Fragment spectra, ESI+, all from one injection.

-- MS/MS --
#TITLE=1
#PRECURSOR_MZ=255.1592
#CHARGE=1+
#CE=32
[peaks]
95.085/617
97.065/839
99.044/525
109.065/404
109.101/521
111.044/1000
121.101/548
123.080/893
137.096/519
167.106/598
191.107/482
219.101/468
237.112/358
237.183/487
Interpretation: Likely formula C14H22O4 ([M+H]+, ion C14H23O4+). The spectrum may be mixed. Retention 12.6 min.
Peak assignments: 95.085 C7H11+; 97.065 C6H9O+; 99.044 C5H7O2+; 109.065 C7H9O+; 109.101 C8H13+; 111.044 C6H7O2+; 137.096 C9H13O+; 167.106 C10H15O2+; 191.107 C12H15O2+

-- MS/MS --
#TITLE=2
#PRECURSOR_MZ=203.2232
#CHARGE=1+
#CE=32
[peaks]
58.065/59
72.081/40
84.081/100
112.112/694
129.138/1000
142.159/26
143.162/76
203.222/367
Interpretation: Likely formula C10H26N4 ([M+H]+, ion C10H27N4+). Class: Organonitrogen compounds. Retention 12.6 min.
Peak assignments: 58.065 C3H8N+; 84.081 C5H10N+; 129.138 C7H17N2+; 203.222 C10H27N4+ precursor
Structure candidates for C10H26N4 [M+H]+, most likely first: 30% Spermine, NCCCNCCCCNCCCN; 70% none of these

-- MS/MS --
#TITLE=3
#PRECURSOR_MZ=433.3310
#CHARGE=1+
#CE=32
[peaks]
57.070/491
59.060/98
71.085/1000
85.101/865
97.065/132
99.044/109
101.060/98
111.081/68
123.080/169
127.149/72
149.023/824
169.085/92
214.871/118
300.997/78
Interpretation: Tentatively CCCCCCCCCCOC(=O)c1ccccc1C(=O)OCCC(C)CC(C)(C)C or a related isomer (C27H44O4, [M+H]+). Class: Benzene and substituted derivatives. Retention 12.6 min.
Peak assignments: 57.070 C4H9+; 71.085 C5H11+; 85.101 C6H13+; 97.065 C6H9O+; 99.044 C5H7O2+; 101.060 C5H9O2+; 111.081 C7H11O+; 127.149 C9H19+; 149.023 C8H5O3+; 169.085 C9H13O3+

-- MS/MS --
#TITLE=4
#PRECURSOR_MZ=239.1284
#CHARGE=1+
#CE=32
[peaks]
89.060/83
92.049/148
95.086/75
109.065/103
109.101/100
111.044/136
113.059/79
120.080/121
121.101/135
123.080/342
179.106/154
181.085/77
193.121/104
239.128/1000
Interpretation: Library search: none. No formula scored well. Precursor loses CH2O2 to 193.121, C2H4O2 to 179.106. Small ions: 120.080 C8H10N+, 109.101 C8H13+, 95.086 C7H11+, 92.049 C6H6N+, 89.060 C4H9O2+. Commonly read as 120.080 (phenylalanine immonium), 89.060 (polyethylene glycol unit), though other structures fit. The spectrum may be mixed. Retention 12.6 min.

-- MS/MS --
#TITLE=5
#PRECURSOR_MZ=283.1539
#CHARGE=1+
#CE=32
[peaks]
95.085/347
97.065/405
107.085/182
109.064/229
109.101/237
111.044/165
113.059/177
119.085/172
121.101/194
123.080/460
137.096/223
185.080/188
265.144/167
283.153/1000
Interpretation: Likely formula C15H22O5 ([M+H]+, ion C15H23O5+). The spectrum may be mixed. Retention 12.6 min.
Peak assignments: 95.085 C7H11+; 97.065 C6H9O+; 107.085 C8H11+; 109.064 C7H9O+; 109.101 C8H13+; 111.044 C6H7O2+; 113.059 C6H9O2+; 119.085 C9H11+; 137.096 C9H13O+; 185.080 C9H13O4+; 265.144 C15H21O4+; 283.153 C15H23O5+ precursor
Structure candidates for C15H22O5 [M+H]+, most likely first: 28% artemisinin, CC1CCC2C(C)C(=O)OC3OC4(C)CCC1C32OO4; 9% CC(C=CC1(O)C2(C)COC1(C)CC(O)C2)=CC(=O)O; 5% CC1CCC23OOC(C)(O2)C2OC3(C1)C(C)C(=O)C2C; 58% none of these

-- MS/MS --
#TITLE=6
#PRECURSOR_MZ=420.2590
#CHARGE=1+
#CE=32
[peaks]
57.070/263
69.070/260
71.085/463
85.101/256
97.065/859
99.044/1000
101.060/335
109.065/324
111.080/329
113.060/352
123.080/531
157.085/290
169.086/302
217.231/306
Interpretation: Ion formula probably C20H38NO8+. Retention 12.7 min.
Peak assignments: 57.070 C4H9+; 69.070 C5H9+; 71.085 C5H11+; 85.101 C6H13+; 97.065 C6H9O+; 99.044 C5H7O2+; 101.060 C5H9O2+; 109.065 C7H9O+; 111.080 C7H11O+; 113.060 C6H9O2+; 157.085 C8H13O3+; 169.086 C9H13O3+

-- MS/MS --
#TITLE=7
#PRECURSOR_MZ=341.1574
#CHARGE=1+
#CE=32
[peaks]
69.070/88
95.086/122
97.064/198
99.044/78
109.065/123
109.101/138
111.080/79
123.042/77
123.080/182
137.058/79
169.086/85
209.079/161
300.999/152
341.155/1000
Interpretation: Likely formula C15H26O7 ([M+Na]+, ion C15H26NaO7+). This scan alone may not settle the call. The spectrum may be mixed. Retention 12.7 min.
Peak assignments: 69.070 C5H9+; 95.086 C7H11+; 97.064 C6H9O+; 99.044 C5H7O2+; 109.065 C7H9O+; 109.101 C8H13+; 111.080 C7H11O+; 123.042 C5H8NaO2+; 137.058 C6H10NaO2+; 169.086 C9H13O3+; 209.079 C9H14NaO4+; 341.155 C15H26NaO7+ precursor

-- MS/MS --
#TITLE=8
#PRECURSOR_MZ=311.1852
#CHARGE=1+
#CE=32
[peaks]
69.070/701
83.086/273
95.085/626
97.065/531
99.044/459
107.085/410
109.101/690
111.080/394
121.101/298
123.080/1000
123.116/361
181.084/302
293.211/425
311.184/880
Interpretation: Ion formula probably C17H27O5+. The spectrum may be mixed. Retention 12.7 min.
Peak assignments: 69.070 C5H9+; 83.086 C6H11+; 95.085 C7H11+; 97.065 C6H9O+; 99.044 C5H7O2+; 107.085 C8H11+; 109.101 C8H13+; 111.080 C7H11O+; 311.184 C17H27O5+ precursor

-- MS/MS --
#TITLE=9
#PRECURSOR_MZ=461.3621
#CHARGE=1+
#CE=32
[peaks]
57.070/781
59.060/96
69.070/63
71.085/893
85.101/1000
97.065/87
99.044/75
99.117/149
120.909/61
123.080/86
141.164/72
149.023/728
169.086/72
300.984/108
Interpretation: Tentatively CC(C)CCCCCCCCOC(=O)c1ccccc1C(=O)OCCCCCCCC(C)C or a related isomer (C29H48O4, [M+H]+). Class: Benzene and substituted derivatives. Retention 12.7 min.
Peak assignments: 57.070 C4H9+; 69.070 C5H9+; 71.085 C5H11+; 85.101 C6H13+; 97.065 C6H9O+; 99.044 C5H7O2+; 99.117 C7H15+; 141.164 C10H21+; 149.023 C8H5O3+; 169.086 C9H13O3+
Structure candidates for C29H48O4 [M+H]+, most likely first: 9% CC(C)CCCCCCCCOC(=O)c1ccccc1C(=O)OCCCCCCCC(C)C; 8% 1-O-decyl 2-O-undecyl benzene-1,2-dicarboxylate, CCCCCCCCCCCOC(=O)c1ccccc1C(=O)OCCCCCCCCCC; 5% CC(C)CCCCCCCCCCOC(=O)c1ccccc1C(=O)OCCCCCC(C)C; 4% 1-O-decyl 2-O-(9-methyldecyl) benzene-1,2-dicarboxylate, CCCCCCCCCCOC(=O)c1ccccc1C(=O)OCCCCCCCCC(C)C; 3% 2-O-(8-methylnonyl) 1-O-undecyl benzene-1,2-dicarboxylate, CCCCCCCCCCCOC(=O)c1ccccc1C(=O)OCCCCCCCC(C)C; 71% none of these

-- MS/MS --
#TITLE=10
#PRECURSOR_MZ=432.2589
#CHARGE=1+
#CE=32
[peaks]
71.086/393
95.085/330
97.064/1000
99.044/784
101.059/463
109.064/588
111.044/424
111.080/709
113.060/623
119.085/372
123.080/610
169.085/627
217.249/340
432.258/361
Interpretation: Ion formula probably C21H38NO8+. Retention 12.7 min.
Peak assignments: 71.086 C5H11+; 95.085 C7H11+; 97.064 C6H9O+; 99.044 C5H7O2+; 101.059 C5H9O2+; 109.064 C7H9O+; 111.044 C6H7O2+; 111.080 C7H11O+; 113.060 C6H9O2+; 119.085 C9H11+; 169.085 C9H13O3+; 432.258 C21H38NO8+ precursor

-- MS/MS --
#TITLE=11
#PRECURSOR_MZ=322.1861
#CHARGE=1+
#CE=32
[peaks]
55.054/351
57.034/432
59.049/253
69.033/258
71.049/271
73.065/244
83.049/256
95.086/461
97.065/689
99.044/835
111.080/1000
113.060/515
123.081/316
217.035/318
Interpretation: Likely formula C14H24O7 ([M+NH4]+, ion C14H28NO7+). Retention 12.7 min.
Peak assignments: 55.054 C4H7+; 57.034 C3H5O+; 59.049 C3H7O+; 69.033 C4H5O+; 71.049 C4H7O+; 73.065 C4H9O+; 83.049 C5H7O+; 95.086 C7H11+; 97.065 C6H9O+; 99.044 C5H7O2+; 111.080 C7H11O+; 113.060 C6H9O2+

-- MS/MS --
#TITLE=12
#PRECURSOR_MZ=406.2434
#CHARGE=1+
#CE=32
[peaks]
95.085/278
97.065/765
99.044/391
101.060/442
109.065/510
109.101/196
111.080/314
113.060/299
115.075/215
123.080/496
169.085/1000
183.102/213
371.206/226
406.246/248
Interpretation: Likely formula C19H32O8 ([M+NH4]+, ion C19H36NO8+). Retention 12.7 min.
Peak assignments: 95.085 C7H11+; 97.065 C6H9O+; 99.044 C5H7O2+; 101.060 C5H9O2+; 109.065 C7H9O+; 109.101 C8H13+; 111.080 C7H11O+; 113.060 C6H9O2+; 115.075 C6H11O2+; 169.085 C9H13O3+; 183.102 C10H15O3+; 371.206 C19H31O7+; 406.246 C19H36NO8+ precursor

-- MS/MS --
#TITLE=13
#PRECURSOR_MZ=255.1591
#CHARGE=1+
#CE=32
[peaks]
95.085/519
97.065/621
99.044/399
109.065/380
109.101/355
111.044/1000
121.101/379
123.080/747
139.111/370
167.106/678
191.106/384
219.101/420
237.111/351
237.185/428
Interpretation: Likely formula C14H22O4 ([M+H]+, ion C14H23O4+). The spectrum may be mixed. Retention 12.8 min.
Peak assignments: 95.085 C7H11+; 97.065 C6H9O+; 99.044 C5H7O2+; 109.065 C7H9O+; 109.101 C8H13+; 111.044 C6H7O2+; 139.111 C9H15O+; 167.106 C10H15O2+; 191.106 C12H15O2+

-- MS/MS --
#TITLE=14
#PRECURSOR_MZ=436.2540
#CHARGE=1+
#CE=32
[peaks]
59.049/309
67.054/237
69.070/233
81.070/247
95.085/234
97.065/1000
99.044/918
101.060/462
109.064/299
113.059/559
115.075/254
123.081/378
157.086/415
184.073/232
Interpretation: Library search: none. Candidate ion formulas, none certain: C20H38NO9+ (score 0.56, explains 92%). Under C20H38NO9+: assigned ions: 157.086 C8H13O3+, 115.075 C6H11O2+, 113.059 C6H9O2+, 109.064 C7H9O+, 101.060 C5H9O2+, 99.044 C5H7O2+, 97.065 C6H9O+, 95.085 C7H11+, 81.070 C6H9+, 69.070 C5H9+, 67.054 C5H7+, 59.049 C3H7O+. Retention 12.8 min.

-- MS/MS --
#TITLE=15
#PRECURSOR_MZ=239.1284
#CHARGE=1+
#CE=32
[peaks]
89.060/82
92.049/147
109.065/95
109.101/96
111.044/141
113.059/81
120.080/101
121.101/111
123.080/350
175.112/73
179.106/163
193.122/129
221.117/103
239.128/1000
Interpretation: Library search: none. No formula scored well. Precursor loses H2O to 221.117, CH2O2 to 193.122, C2H4O2 to 179.106, CH2O2 + H2O to 175.112. Small ions: 120.080 C8H10N+, 109.101 C8H13+, 92.049 C6H6N+, 89.060 C4H9O2+. Commonly read as 120.080 (phenylalanine immonium), 89.060 (polyethylene glycol unit), though other structures fit. Retention 12.8 min.

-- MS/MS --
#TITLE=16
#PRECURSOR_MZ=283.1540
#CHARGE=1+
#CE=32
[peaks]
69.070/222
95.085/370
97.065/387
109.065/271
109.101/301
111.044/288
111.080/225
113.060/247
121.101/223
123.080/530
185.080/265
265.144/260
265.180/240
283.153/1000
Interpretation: Likely formula C15H22O5 ([M+H]+, ion C15H23O5+). The spectrum may be mixed. Retention 12.8 min.
Peak assignments: 69.070 C5H9+; 95.085 C7H11+; 97.065 C6H9O+; 109.065 C7H9O+; 109.101 C8H13+; 111.044 C6H7O2+; 111.080 C7H11O+; 113.060 C6H9O2+; 185.080 C9H13O4+; 265.144 C15H21O4+; 283.153 C15H23O5+ precursor
Structure candidates for C15H22O5 [M+H]+, most likely first: 29% artemisinin, CC1CCC2C(C)C(=O)OC3OC4(C)CCC1C32OO4; 9% CC(C=CC1(O)C2(C)COC1(C)CC(O)C2)=CC(=O)O; 5% CC1CCC23OOC(C)(O2)C2OC3(C1)C(C)C(=O)C2C; 57% none of these

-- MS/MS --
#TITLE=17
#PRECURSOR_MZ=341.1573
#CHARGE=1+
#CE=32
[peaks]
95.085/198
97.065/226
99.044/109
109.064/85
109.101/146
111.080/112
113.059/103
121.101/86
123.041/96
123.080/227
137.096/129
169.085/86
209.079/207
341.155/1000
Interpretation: Likely formula C15H26O7 ([M+Na]+, ion C15H26NaO7+). This scan alone may not settle the call. The spectrum may be mixed. Retention 12.8 min.
Peak assignments: 95.085 C7H11+; 97.065 C6H9O+; 99.044 C5H7O2+; 109.064 C7H9O+; 109.101 C8H13+; 111.080 C7H11O+; 113.059 C6H9O2+; 123.041 C5H8NaO2+; 137.096 C9H13O+; 169.085 C9H13O3+; 209.079 C9H14NaO4+; 341.155 C15H26NaO7+ precursor

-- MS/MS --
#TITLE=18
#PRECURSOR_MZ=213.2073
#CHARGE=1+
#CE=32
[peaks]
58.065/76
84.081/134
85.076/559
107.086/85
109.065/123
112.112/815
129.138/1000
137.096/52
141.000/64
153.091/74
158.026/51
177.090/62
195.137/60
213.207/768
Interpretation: Ion formula probably C11H25N4+. Retention 12.8 min.
Peak assignments: 58.065 C3H8N+; 84.081 C5H10N+; 85.076 C4H9N2+; 107.086 C8H11+; 112.112 C7H14N+; 129.138 C7H17N2+; 213.207 C11H25N4+ precursor

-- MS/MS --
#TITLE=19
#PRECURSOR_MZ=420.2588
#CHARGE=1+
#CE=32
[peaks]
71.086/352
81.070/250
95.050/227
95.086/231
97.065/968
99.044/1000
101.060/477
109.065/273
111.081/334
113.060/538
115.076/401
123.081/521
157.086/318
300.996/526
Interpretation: Likely formula C20H34O8 ([M+NH4]+, ion C20H38NO8+). Retention 12.8 min.
Peak assignments: 71.086 C5H11+; 81.070 C6H9+; 95.050 C6H7O+; 95.086 C7H11+; 97.065 C6H9O+; 99.044 C5H7O2+; 101.060 C5H9O2+; 109.065 C7H9O+; 111.081 C7H11O+; 113.060 C6H9O2+; 115.076 C6H11O2+; 157.086 C8H13O3+

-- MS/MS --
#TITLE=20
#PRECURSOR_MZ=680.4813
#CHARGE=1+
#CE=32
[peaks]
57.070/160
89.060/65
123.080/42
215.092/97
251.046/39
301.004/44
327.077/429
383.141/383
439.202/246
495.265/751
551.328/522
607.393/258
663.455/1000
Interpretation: Tentatively Tris(2,4-di-tert-butylphenyl)phosphate, CC(C)(C)c1ccc(OP(=O)(Oc2ccc(C(C)(C)C)cc2C(C)(C)C)Oc2ccc(C(C)(C)C)cc2C(C)(C)C)c(C(C)(C)C)c1 (C42H63O4P, [M+NH4]+). Class: Organic phosphoric acids and derivatives. Retention 12.8 min.
Peak assignments: 57.070 C4H9+; 327.077 C18H16O4P+; 383.141 C22H24O4P+; 439.202 C26H32O4P+; 495.265 C30H40O4P+; 551.328 C34H48O4P+; 607.393 C38H56O4P+; 663.455 C42H64O4P+
Structure candidates for C42H63O4P [M+NH4]+, most likely first: 57% Tris(2,4-di-tert-butylphenyl)phosphate, CC(C)(C)c1ccc(OP(=O)(Oc2ccc(C(C)(C)C)cc2C(C)(C)C)Oc2ccc(C(C)(C)C)cc2C(C)(C)C)c(C(C)(C)C)c1; 43% none of these

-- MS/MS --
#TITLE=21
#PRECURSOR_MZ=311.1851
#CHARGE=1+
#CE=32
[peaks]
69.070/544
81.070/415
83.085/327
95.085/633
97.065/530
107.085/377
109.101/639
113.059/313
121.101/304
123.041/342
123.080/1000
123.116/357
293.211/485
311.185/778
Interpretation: Ion formula probably C17H27O5+. The spectrum may be mixed. Retention 12.8 min.
Peak assignments: 69.070 C5H9+; 81.070 C6H9+; 83.085 C6H11+; 95.085 C7H11+; 97.065 C6H9O+; 107.085 C8H11+; 109.101 C8H13+; 113.059 C6H9O2+; 311.185 C17H27O5+ precursor

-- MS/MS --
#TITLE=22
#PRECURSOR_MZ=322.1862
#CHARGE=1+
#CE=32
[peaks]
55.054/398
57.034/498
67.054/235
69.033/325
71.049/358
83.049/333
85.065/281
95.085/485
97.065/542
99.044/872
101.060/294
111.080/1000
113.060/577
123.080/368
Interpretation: Likely formula C14H24O7 ([M+NH4]+, ion C14H28NO7+). Retention 12.9 min.
Peak assignments: 55.054 C4H7+; 57.034 C3H5O+; 67.054 C5H7+; 69.033 C4H5O+; 71.049 C4H7O+; 83.049 C5H7O+; 85.065 C5H9O+; 95.085 C7H11+; 97.065 C6H9O+; 99.044 C5H7O2+; 101.060 C5H9O2+; 111.080 C7H11O+; 113.060 C6H9O2+

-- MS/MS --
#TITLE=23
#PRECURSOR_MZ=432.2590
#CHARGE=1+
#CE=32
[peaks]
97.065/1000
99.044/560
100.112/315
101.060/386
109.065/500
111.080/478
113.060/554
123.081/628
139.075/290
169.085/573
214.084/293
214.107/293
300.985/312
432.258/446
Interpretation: Ion formula probably C21H38NO8+. Retention 12.9 min.
Peak assignments: 97.065 C6H9O+; 99.044 C5H7O2+; 101.060 C5H9O2+; 109.065 C7H9O+; 111.080 C7H11O+; 113.060 C6H9O2+; 139.075 C8H11O2+; 169.085 C9H13O3+; 214.084 C10H14O5+•; 214.107 C10H16NO4+; 432.258 C21H38NO8+ precursor

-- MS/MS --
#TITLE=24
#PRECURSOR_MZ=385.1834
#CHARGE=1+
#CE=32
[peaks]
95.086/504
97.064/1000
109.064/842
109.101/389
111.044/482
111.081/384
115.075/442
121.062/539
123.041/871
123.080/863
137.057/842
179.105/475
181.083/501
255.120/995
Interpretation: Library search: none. Candidate ion formulas, none certain: C17H30NaO8+ (score 0.17, explains 92%). Small ions: 109.101 C8H13+, 95.086 C7H11+. The spectrum may be mixed. Retention 12.9 min.

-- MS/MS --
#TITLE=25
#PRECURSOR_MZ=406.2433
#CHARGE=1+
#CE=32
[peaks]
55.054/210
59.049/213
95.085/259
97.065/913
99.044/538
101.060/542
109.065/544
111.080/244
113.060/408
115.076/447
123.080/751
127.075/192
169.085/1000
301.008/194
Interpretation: Likely formula C19H32O8 ([M+NH4]+, ion C19H36NO8+). Retention 12.9 min.
Peak assignments: 55.054 C4H7+; 59.049 C3H7O+; 95.085 C7H11+; 97.065 C6H9O+; 99.044 C5H7O2+; 101.060 C5H9O2+; 109.065 C7H9O+; 111.080 C7H11O+; 113.060 C6H9O2+; 115.076 C6H11O2+; 127.075 C7H11O2+; 169.085 C9H13O3+

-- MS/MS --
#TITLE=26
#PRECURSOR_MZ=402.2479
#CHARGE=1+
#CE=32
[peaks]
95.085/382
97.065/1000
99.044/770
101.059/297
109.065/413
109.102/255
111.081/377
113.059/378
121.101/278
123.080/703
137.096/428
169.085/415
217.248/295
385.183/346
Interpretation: Ion formula probably C20H36NO7+. Retention 12.9 min.
Peak assignments: 95.085 C7H11+; 97.065 C6H9O+; 99.044 C5H7O2+; 101.059 C5H9O2+; 109.065 C7H9O+; 109.102 C8H13+; 111.081 C7H11O+; 113.059 C6H9O2+; 137.096 C9H13O+; 169.085 C9H13O3+

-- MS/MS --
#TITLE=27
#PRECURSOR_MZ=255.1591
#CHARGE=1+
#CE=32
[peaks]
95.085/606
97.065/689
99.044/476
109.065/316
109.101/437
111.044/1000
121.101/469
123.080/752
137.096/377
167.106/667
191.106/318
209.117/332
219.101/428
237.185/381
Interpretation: Likely formula C14H22O4 ([M+H]+, ion C14H23O4+). The spectrum may be mixed. Retention 12.9 min.
Peak assignments: 95.085 C7H11+; 97.065 C6H9O+; 99.044 C5H7O2+; 109.065 C7H9O+; 109.101 C8H13+; 111.044 C6H7O2+; 137.096 C9H13O+; 167.106 C10H15O2+; 191.106 C12H15O2+; 209.117 C12H17O3+

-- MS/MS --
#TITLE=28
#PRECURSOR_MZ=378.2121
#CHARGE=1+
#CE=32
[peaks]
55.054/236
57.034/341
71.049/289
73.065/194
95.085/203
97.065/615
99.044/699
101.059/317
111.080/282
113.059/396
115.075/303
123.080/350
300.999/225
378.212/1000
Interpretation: Likely formula C17H28O8 ([M+NH4]+, ion C17H32NO8+). Retention 12.9 min.
Peak assignments: 55.054 C4H7+; 57.034 C3H5O+; 71.049 C4H7O+; 73.065 C4H9O+; 95.085 C7H11+; 97.065 C6H9O+; 99.044 C5H7O2+; 101.059 C5H9O2+; 111.080 C7H11O+; 113.059 C6H9O2+; 115.075 C6H11O2+; 378.212 C17H32NO8+ precursor

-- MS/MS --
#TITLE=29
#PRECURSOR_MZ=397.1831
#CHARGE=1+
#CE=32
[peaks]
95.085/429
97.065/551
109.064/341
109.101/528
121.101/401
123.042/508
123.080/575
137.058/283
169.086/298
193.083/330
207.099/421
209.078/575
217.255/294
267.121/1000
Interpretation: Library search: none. No formula scored well. Small ions: 109.101 C8H13+, 95.085 C7H11+. The spectrum may be mixed. Retention 12.9 min.

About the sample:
Organism or sample type: Mus musculus
MS platform: Thermo Q Exactive HF hybrid Orbitrap
Medium: standard chow diet
Material: liver
Dataset: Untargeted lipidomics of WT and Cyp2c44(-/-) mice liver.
